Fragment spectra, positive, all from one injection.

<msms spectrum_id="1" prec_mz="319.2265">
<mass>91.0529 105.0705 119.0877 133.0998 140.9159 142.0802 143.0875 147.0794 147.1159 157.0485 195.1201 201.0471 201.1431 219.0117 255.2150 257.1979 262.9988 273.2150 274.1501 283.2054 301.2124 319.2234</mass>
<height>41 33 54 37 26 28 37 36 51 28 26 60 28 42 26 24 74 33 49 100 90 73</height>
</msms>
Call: Mass differences fit 2 H2O to 283.2054. Small ions: 105.0705 C8H9+. Formula: undetermined. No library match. Observed at 1458 s.

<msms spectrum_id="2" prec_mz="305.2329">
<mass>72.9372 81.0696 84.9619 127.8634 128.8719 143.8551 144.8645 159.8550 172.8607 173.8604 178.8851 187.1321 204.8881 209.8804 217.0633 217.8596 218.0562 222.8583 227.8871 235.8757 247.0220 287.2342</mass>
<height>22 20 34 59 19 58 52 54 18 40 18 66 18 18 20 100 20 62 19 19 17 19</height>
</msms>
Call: Small ions: 81.0696 C6H9+. Formula: undetermined. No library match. Observed at 1467 s.

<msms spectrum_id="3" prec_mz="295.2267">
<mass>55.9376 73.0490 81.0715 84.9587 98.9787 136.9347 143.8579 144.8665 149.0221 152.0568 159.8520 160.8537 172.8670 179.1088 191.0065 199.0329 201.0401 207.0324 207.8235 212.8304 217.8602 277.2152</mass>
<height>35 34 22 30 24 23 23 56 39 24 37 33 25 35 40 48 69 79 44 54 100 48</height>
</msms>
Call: Best ion formula, uncertain: C18H31O3+. Some main peaks are unassigned, so the spectrum may be mixed. Observed at 1469 s.

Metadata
Source given for the study: vinegar
Instrument: Agilent 5977B,  TripleTOF5600
Sample metadata: material: commercial vinegar
Study: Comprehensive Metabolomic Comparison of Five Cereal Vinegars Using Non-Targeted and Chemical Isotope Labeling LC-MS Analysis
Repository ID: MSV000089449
